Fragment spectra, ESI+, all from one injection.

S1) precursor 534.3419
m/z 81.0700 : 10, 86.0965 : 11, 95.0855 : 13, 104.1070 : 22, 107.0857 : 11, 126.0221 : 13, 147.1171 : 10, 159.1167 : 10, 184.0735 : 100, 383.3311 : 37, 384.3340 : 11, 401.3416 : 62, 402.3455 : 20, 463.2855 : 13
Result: Small ions: 159.1167 C12H15+, 147.1171 C11H15+, 107.0857 C8H11+, 104.1070 C5H14NO+, 95.0855 C7H11+, 86.0965 C5H12N+, 81.0700 C6H9+. Possible markers: 104.1070 (choline). Formula: undetermined. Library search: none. Retention 4.7 min.

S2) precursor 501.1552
m/z 95.0855 : 10 (C7H11+), 107.0492 : 100 (C7H7O+), 107.0868 : 10 (C8H11+), 126.0221 : 12, 151.0391 : 9 (C8H7O3+), 177.0183 : 8 (C9H5O4+), 195.0291 : 31 (C9H7O5+), 267.1785 : 14, 271.0597 : 13 (C15H11O5+), 289.0704 : 9 (C15H13O6+), 301.0697 : 10 (C16H13O6+), 313.0698 : 26 (C17H13O6+), 395.1125 : 18 (C22H19O7+), 407.1125 : 26 (C23H19O7+ (C6H6O lost))
Result: Likely formula C29H24O8 ([M+H]+, ion C29H25O8+). Confidence 0.89. Retention 4.7 min.
Possible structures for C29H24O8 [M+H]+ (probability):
  gericudranin D, O=C1c2c(O)c(Cc3ccc(O)cc3)c(O)c(Cc3ccc(O)cc3)c2OC(c2ccc(O)cc2)C1O 32%
  other 68%

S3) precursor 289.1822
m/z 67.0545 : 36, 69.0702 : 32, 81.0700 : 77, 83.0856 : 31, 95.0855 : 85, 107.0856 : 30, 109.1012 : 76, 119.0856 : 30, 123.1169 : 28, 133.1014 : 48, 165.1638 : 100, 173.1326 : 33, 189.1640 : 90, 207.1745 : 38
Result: Small ions: 165.1638 C12H21+, 133.1014 C10H13+, 123.1169 C9H15+, 109.1012 C8H13+, 95.0855 C7H11+, 83.0856 C6H11+, 81.0700 C6H9+, 69.0702 C5H9+, 67.0545 C5H7+. Tentative formulas, best first: C15H29O3S+ 0.34. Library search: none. Retention 4.7 min.

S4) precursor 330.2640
m/z 71.0858 : 42 (C5H11+), 81.0700 : 35 (C6H9+), 83.0857 : 28 (C6H11+), 95.0855 : 32 (C7H11+), 97.1012 : 53 (C7H13+), 99.0804 : 41 (C6H11O+), 107.0855 : 30 (C8H11+), 125.0963 : 71 (C8H13O+), 147.1170 : 36 (C11H15+), 189.1124 : 100 (C9H17O4+), 193.1224 : 31, 267.1738 : 37, 277.2156 : 74 (C18H29O2+ (2 H2O + NH3 lost)), 285.1845 : 57
Result: Likely formula C18H32O4 ([M+NH4]+, ion C18H36NO4+). Confidence 0.89. Retention 4.7 min.

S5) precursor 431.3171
m/z 81.0700 : 58 (C6H9+), 93.0698 : 45 (C7H9+), 95.0855 : 66 (C7H11+), 107.0855 : 47 (C8H11+), 109.1012 : 61 (C8H13+), 119.0855 : 42 (C9H11+), 121.1027 : 49, 133.0666 : 100, 133.1013 : 32 (C10H13+), 145.1013 : 35 (C11H13+), 147.1168 : 42 (C11H15+), 159.1190 : 43, 395.2946 : 48 (C27H39O2+ (2 H2O lost)), 413.3052 : 87 (C27H41O3+ (H2O lost))
Result: Composition C27H43O4+; not identified further. Confidence 0.99. Retention 4.8 min.

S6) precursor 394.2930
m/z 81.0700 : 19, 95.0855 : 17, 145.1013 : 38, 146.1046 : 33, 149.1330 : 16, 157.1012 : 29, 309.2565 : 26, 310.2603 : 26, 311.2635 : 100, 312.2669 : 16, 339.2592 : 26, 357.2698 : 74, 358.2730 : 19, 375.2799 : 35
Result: Best ion formula, uncertain: C23H40NO4+. This scan alone may not settle the call. Retention 4.8 min.

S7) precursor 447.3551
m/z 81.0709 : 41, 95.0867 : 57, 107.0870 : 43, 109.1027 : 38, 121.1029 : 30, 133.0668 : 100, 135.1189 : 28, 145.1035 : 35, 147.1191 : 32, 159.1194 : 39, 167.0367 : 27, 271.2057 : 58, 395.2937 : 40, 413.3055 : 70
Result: Small ions: 95.0867 C7H11+, 81.0709 C6H9+. Formula: undetermined. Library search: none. Retention 4.8 min.

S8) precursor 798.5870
m/z 145.1012 : 16 (C11H13+), 149.1324 : 7 (C11H17+), 215.1794 : 5 (C16H23+), 309.2566 : 69 (C23H33+), 310.2599 : 16, 319.2411 : 5 (C24H31+), 337.2518 : 19 (C24H33O+), 338.2554 : 5, 355.2628 : 60 (C24H35O2+), 356.2662 : 15, 373.2735 : 83 (C24H37O3+), 374.2769 : 21, 391.2840 : 100 (C24H39O4+), 392.2872 : 25
Result: Likely 12-Ketolithocholic acid, CC(CCC(=O)O)C1CCC2C3CCC4CC(O)CCC4(C)C3CC(=O)C12C or a close isomer (C24H38O4, [2M+NH4]+). Class: Steroids and steroid derivatives. Another ion of the same compound would help confirm this. Confidence 0.75. Retention 4.8 min.

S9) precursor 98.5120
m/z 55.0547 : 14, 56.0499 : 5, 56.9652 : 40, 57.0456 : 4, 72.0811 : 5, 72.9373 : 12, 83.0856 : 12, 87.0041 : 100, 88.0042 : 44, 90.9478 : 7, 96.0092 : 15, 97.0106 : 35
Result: Formula: undetermined. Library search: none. Retention 4.8 min.

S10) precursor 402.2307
m/z 67.0545 : 19 (C5H7+), 81.0700 : 50 (C6H9+), 93.0699 : 23 (C7H9+), 95.0855 : 29 (C7H11+), 107.0855 : 21 (C8H11+), 109.1012 : 20 (C8H13+), 121.1012 : 34, 126.0220 : 72 (C2H8NO3S+), 135.1169 : 28 (C10H15+), 147.1170 : 15 (C11H15+), 149.1326 : 15 (C11H17+), 255.2102 : 20 (C19H27+), 277.2155 : 100 (C18H29O2+), 278.2189 : 23
Result: A weak lead: FA 18:3;O amide of taurine, C20H35NO5S, [M+H]+. Confidence 0.61. Retention 4.8 min.

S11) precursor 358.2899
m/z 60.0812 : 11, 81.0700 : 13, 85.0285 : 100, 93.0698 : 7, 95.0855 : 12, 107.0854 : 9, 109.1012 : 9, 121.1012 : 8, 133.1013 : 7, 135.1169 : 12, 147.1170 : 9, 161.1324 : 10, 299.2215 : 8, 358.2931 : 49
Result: Small ions: 147.1170 C11H15+, 135.1169 C10H15+, 133.1013 C10H13+, 109.1012 C8H13+, 107.0854 C8H11+, 95.0855 C7H11+, 93.0698 C7H9+, 85.0285 C4H5O2+, 81.0700 C6H9+, 60.0812 C3H10N+. Possible markers: 85.0285 (the acylcarnitine marker). Formula: undetermined. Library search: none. Retention 4.9 min.

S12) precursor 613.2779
m/z 81.0700 : 10 (C6H9+), 126.0220 : 48 (C2H8NO3S+), 159.1169 : 13 (C12H15+), 208.0671 : 13 (C10H12N2OS+•), 209.1359 : 19 (C13H21S+), 227.1430 : 18 (C16H19O+), 319.2407 : 25, 337.2521 : 54, 338.2552 : 15, 462.2673 : 100, 463.2707 : 35, 480.2782 : 38, 481.2824 : 12, 498.2888 : 22 (C23H48NO6S2+)
Result: [M+NH4]+ of C26H45NO10S2; a weak lead is 3-Sulfocholyltaurine, CC(CCC(=O)NCCS(=O)(=O)O)C1CCC2C3C(O)CC4CC(OS(=O)(=O)O)CCC4(C)C3CC(O)C12C or something close to it. Class: Steroids and steroid derivatives. Confidence 0.52. Retention 4.9 min.
Possible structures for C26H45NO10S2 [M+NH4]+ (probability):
  3-Sulfocholyltaurine, CC(CCC(=O)NCCS(=O)(=O)O)C1CCC2C3C(O)CC4CC(OS(=O)(=O)O)CCC4(C)C3CC(O)C12C 28%
  CC(CCC(=O)NCCS(=O)(=O)O)C1CCC2C3C(OS(=O)(=O)O)CC4CC(O)CCC4(C)C3CC(O)C12C 14%
  CC(CCC(=O)NCCS(=O)(=O)O)C1CCC2C3C(O)CC4CC(O)CCC4(C)C3CC(OS(=O)(=O)O)C12C (in silico) 3%
  other 55%

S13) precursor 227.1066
m/z 91.0541 : 20 (C7H7+), 103.0542 : 5 (C8H7+), 117.0699 : 39 (C9H9+), 121.0648 : 17 (C8H9O+), 123.0441 : 7 (C7H7O2+), 129.0699 : 7 (C10H9+ (C5H6O2 lost)), 131.0856 : 7 (C10H11+ (C5H4O2 lost)), 135.0441 : 7 (C8H7O2+ (C7H8 lost)), 143.0856 : 9 (C11H11+ (C4H4O2 lost)), 149.0597 : 30 (C9H9O2+ (C6H6 lost)), 167.0854 : 8 (C13H11+ (C2H4O2 lost)), 195.0804 : 6 (C14H11O+ (CH4O lost)), 212.0831 : 6 (C14H12O2+•), 227.1065 : 100 (C15H15O2+ precursor)
Result: Tentatively Pinosylvin methyl ether, COc1cc(O)cc(C=Cc2ccccc2)c1 (C15H14O2, [M+H]+). Class: Stilbenes. Confidence 0.65. Retention 4.9 min.
Possible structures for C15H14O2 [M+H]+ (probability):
  Pinosylvin methyl ether, COc1cc(O)cc(C=Cc2ccccc2)c1 65%
  C=C1C(OC)=CC(=O)C1C=Cc1ccccc1 4%
  5-methoxy-2-[(E)-2-phenylethenyl]phenol, COc1ccc(C=Cc2ccccc2)c(O)c1 3%
  other 28%

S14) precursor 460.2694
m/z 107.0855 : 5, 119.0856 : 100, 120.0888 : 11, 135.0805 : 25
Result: Small ions: 119.0856 C9H11+. Formula: undetermined. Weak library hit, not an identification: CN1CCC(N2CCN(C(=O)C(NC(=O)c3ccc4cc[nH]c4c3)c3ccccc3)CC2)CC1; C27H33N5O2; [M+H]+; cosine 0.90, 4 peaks. Retention 4.9 min.

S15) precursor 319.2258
m/z 60.0448 : 100, 81.0700 : 58 (C6H9+), 93.0698 : 38 (C7H9+), 95.0854 : 34 (C7H11+), 107.0855 : 39 (C8H11+), 109.1012 : 32 (C8H13+), 121.1012 : 54, 133.1013 : 32 (C10H13+), 139.1118 : 52 (C9H15O+), 147.1169 : 32 (C11H15+), 149.1325 : 29 (C11H17+), 165.0910 : 38 (C10H13O2+), 255.2102 : 33 (C19H27+ (CH2O2 + H2O lost)), 273.2206 : 70 (C19H29O+ (CH2O2 lost))
Result: Composition C20H31O3+; not identified further. Confidence 1.00. Retention 4.9 min.
Possible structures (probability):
  Isosteviol, CC12CCC3C(CCC4C(C)(C(=O)O)CCCC34C)(CC1=O)C2 as [M+H]+ 11%
  Steviol, C=C1CC23CCC4C(C)(C(=O)O)CCCC4(C)C2CCC1(O)C3 as [M+H]+ 10%
  C=C1CCC2C(C)(C(=O)O)CCCC2(C)C1CCC(=CCO)CO as [M+H-H2O]+ 9%
  C=C1CCC2C(C)(C(=O)O)CCCC2(C)C1CCC1=CCOC1 as [M+H]+ 4%
  CC1(C=CO)CCC2C(=CCC3C(C)(C(=O)O)CCCC23C)C1 as [M+H]+ 3%
  other 63%

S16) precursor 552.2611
m/z 81.0700 : 7 (C6H9+), 93.0699 : 5 (C7H9+), 95.0855 : 6 (C7H11+), 107.0855 : 6 (C8H11+), 121.1013 : 6, 126.0221 : 36, 135.1170 : 7 (C10H15+), 151.0754 : 6 (C9H11O2+), 177.1274 : 5 (C12H17O+), 197.0811 : 100 (C10H13O4+), 198.0844 : 11, 231.1013 : 5 (C14H15O3+), 234.0793 : 6, 237.1118 : 7 (C13H17O4+)
Result: Best ion formula, uncertain: C24H42NO13+. The call may need more than this one scan. Confidence 0.58. Retention 4.9 min.

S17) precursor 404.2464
m/z 67.0545 : 8 (C5H7+), 69.0701 : 7 (C5H9+), 81.0700 : 22 (C6H9+), 83.0856 : 9 (C6H11+), 95.0854 : 27 (C7H11+), 97.1011 : 8 (C7H13+), 109.1012 : 12 (C8H13+), 121.1012 : 8, 123.1168 : 6 (C9H15+), 126.0220 : 42 (C2H8NO3S+), 135.1169 : 7 (C10H15+), 279.2311 : 100 (C18H31O2+), 280.2344 : 22, 404.2460 : 11 (C20H38NO5S+ precursor)
Result: A weak lead: FA 18:2;O amide of taurine, C20H37NO5S, [M+H]+. Confidence 0.68. Retention 4.9 min.

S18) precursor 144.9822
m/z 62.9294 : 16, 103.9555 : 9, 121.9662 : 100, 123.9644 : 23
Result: Likely inorganic or metal-containing ion. Confidence 0.80. Retention 4.9 min.

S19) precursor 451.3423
m/z 81.0700 : 39 (C6H9+), 95.0855 : 46 (C7H11+), 107.0855 : 25 (C8H11+), 109.1012 : 32 (C8H13+), 121.1013 : 26, 135.1170 : 31 (C10H15+), 147.1169 : 26 (C11H15+), 149.1326 : 22 (C11H17+), 161.1323 : 31 (C12H17+), 175.1482 : 24 (C13H19+), 189.1640 : 21 (C14H21+), 215.1793 : 26 (C16H23+), 415.3207 : 100 (C27H43O3+ (2 H2O lost)), 416.3242 : 36
Result: Likely formula C27H46O5 ([M+H]+, ion C27H47O5+). Class: Steroids and steroid derivatives. Confidence 0.87. Retention 4.9 min.
Possible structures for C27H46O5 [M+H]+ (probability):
  3alpha,7alpha,24-trihydroxy-5beta-cholestan-26-oic acid, CC(CCC(O)C(C)C(=O)O)C1CCC2C3C(O)CC4CC(O)CCC4(C)C3CCC12C 6%
  CC(CCC(O)C(C)C(=O)O)C1CCC2C3CC(O)C4CC(O)CCC4(C)C3CCC12C 5%
  CC(CCCC(CO)C(=O)O)C1CCC2C3C(O)CC4CC(O)CCC4(C)C3CCC12C (in silico) 4%
  other 85%

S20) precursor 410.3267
m/z 81.0700 : 11 (C6H9+), 95.0854 : 9 (C7H11+), 107.0855 : 8 (C8H11+), 109.1012 : 7 (C8H13+), 121.1012 : 9, 135.1169 : 18 (C10H15+), 147.1169 : 11 (C11H15+), 149.1325 : 12 (C11H17+), 161.1323 : 15 (C12H17+), 175.1482 : 10 (C13H19+), 189.1638 : 7 (C14H21+), 215.1794 : 8 (C16H23+), 357.2785 : 100 (C24H37O2+ (2 H2O + NH3 lost)), 358.2818 : 30
Result: Likely Deoxycholic acid, CC(CCC(=O)O)C1CCC2C3CCC4CC(O)CCC4(C)C3CC(O)C12C or a close isomer (C24H40O4, [M+NH4]+). Class: Steroids and steroid derivatives. Confidence 0.85. Retention 5.0 min.
Possible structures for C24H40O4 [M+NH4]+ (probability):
  Deoxycholic acid, CC(CCC(=O)O)C1CCC2C3CCC4CC(O)CCC4(C)C3CC(O)C12C 41%
  Hyodeoxycholic acid, CC(CCC(=O)O)C1CCC2C3CC(O)C4CC(O)CCC4(C)C3CCC12C 8%
  ChenoDeoxyCholic acid, CC(CCC(=O)O)C1CCC2C3C(O)CC4CC(O)CCC4(C)C3CCC12C 8%
  CC(CCC(=O)O)C1CCC2C3CCC4CC(O)CCC4(C)C3C(O)CC12C 4%
  11beta,12beta-Dihydroxy-5beta-cholan-24-oic Acid, CC(CCC(=O)O)C1CCC2C3CCC4CCCCC4(C)C3C(O)C(O)C12C 4%
  other 35%

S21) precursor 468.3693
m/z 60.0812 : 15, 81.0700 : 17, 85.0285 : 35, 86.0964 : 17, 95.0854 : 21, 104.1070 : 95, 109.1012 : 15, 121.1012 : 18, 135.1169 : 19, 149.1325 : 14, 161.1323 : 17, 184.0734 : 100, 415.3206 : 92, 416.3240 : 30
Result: Small ions: 161.1323 C12H17+, 149.1325 C11H17+, 135.1169 C10H15+, 109.1012 C8H13+, 104.1070 C5H14NO+, 95.0854 C7H11+, 86.0964 C5H12N+, 85.0285 C4H5O2+, 81.0700 C6H9+, 60.0812 C3H10N+. Possible markers: 104.1070 (choline), 85.0285 (the acylcarnitine marker). Formula: undetermined. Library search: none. Retention 5.0 min.

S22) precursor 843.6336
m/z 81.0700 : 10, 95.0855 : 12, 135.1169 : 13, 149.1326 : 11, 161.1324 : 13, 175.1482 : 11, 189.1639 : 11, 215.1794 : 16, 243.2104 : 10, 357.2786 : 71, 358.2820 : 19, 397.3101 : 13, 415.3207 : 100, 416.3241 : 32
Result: Small ions: 161.1324 C12H17+, 149.1326 C11H17+, 135.1169 C10H15+, 95.0855 C7H11+, 81.0700 C6H9+. Formula: undetermined. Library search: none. Retention 5.0 min.

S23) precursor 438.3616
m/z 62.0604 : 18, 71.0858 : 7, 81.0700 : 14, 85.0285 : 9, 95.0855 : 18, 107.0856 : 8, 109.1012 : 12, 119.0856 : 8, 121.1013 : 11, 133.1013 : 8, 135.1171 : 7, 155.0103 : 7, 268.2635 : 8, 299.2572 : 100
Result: Small ions: 135.1171 C10H15+, 133.1013 C10H13+, 119.0856 C9H11+, 109.1012 C8H13+, 107.0856 C8H11+, 95.0855 C7H11+, 85.0285 C4H5O2+, 81.0700 C6H9+, 71.0858 C5H11+, 62.0604 C2H8NO+. Formula: undetermined. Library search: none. Retention 5.0 min.

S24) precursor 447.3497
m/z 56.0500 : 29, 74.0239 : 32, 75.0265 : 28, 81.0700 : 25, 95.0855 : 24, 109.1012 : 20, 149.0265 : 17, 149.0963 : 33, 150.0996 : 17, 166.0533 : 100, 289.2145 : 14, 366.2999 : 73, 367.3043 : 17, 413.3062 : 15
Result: Best ion formula, uncertain: C28H47O4+. This scan alone may not settle the call. Some main peaks are unassigned, so the spectrum may be mixed. Retention 5.0 min.

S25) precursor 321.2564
m/z 81.0700 : 15 (C6H9+), 93.0699 : 9 (C7H9+), 95.0855 : 19 (C7H11+), 105.0699 : 18 (C8H9+), 107.0855 : 11 (C8H11+), 109.1013 : 11 (C8H13+), 119.0856 : 9 (C9H11+), 121.1013 : 12, 131.0858 : 11 (C10H11+), 135.1171 : 8 (C10H15+), 145.1013 : 8 (C11H13+), 147.1170 : 8 (C11H15+), 159.1169 : 11 (C12H15+), 321.2572 : 100 (C24H33+ precursor)
Result: Best ion formula, uncertain: C24H33+. Confidence 0.56. Retention 5.0 min.

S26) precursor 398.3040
m/z 81.0700 : 25 (C6H9+), 87.0553 : 24, 95.0855 : 23 (C7H11+), 107.0855 : 16 (C8H11+), 109.1012 : 17 (C8H13+), 133.0609 : 100, 135.1170 : 18 (C10H15+), 147.1169 : 16 (C11H15+), 161.1323 : 16 (C12H17+), 175.1482 : 15 (C13H19+), 215.1794 : 20 (C16H23+), 339.2679 : 20 (C24H35O+ (C2H5NO lost)), 357.2786 : 60 (C24H37O2+ (C2H3N lost)), 358.2820 : 18
Result: Best ion formula, uncertain: C26H40NO2+. Confidence 0.65. Retention 5.0 min.
Possible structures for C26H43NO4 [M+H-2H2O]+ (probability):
  CC(=O)NC1CC2CC(O)CCC2(C)C2CCC3(C)C(C(C)CCC(=O)O)CCC3C12 10%
  CC(=O)NC1CCC2(C)C(C1)CC(O)C1C2CCC2(C)C(C(C)CCC(=O)O)CCC12 (in silico) 7%
  other 83%

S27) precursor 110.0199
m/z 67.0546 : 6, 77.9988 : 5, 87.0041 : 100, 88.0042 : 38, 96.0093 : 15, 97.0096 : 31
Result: Probably not a sample metabolite as such: magnesium adduct ion, MgC2H4N3O+. This scan alone may not settle the call. Confidence 0.89. Retention 5.0 min.

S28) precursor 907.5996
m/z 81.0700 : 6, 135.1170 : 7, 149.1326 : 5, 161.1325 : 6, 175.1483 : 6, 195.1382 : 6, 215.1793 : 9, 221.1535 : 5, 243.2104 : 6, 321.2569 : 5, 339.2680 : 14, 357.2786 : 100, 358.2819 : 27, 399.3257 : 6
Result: Small ions: 161.1325 C12H17+, 135.1170 C10H15+, 81.0700 C6H9+. Formula: undetermined. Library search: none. Retention 5.0 min.

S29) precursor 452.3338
m/z 60.0448 : 18, 81.0700 : 21 (C6H9+), 95.0855 : 24 (C7H11+), 107.0855 : 19 (C8H11+), 109.1012 : 25 (C8H13+), 119.0857 : 14 (C9H11+), 121.1012 : 17, 133.1013 : 15 (C10H13+), 135.1170 : 21 (C10H15+), 147.1169 : 16 (C11H15+), 149.1324 : 14 (C11H17+), 215.1793 : 15 (C16H23+), 357.2786 : 100 (C24H37O2+ (C2H9NO3 lost)), 358.2821 : 27
Result: Likely formula C26H42O5 ([M+NH4]+, ion C26H46NO5+). This scan alone may not settle the call. Confidence 0.72. Retention 5.1 min.
Possible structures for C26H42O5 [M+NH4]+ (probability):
  CC(=O)OC1CC2CC(O)CCC2(C)C2CCC3(C)C(C(C)CCC(=O)O)CCC3C12 8%
  CC(=O)OC1CCC2(C)C(CCC3C2CC(O)C2(C)C(C(C)CCC(=O)O)CCC32)C1 7%
  CC(=O)OC1CCC2(C)C(C1)CC(O)C1C2CCC2(C)C(C(C)CCC(=O)O)CCC12 6%
  CC(=O)OC1CC2C(CCC3CC(O)CCC32C)C2CCC(C(C)CCC(=O)O)C12C 4%
  other 75%

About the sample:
Organism or sample type: Mus musculus
Mass spectrometer: Q-Exactive
Preparation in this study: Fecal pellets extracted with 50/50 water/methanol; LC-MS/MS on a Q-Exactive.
Sample metadata: medium: high-fat diet; cage: 12; genotype: LDLR knockout; setting: On counter; dose: 4 weeks; extract: 50/50 water/methanol; time: collection 4; material: feces; treatment: room air control; latitude and longitude as deposited: 32.84 N, 117.26 W
Project: Mouse Fecal Metabolites
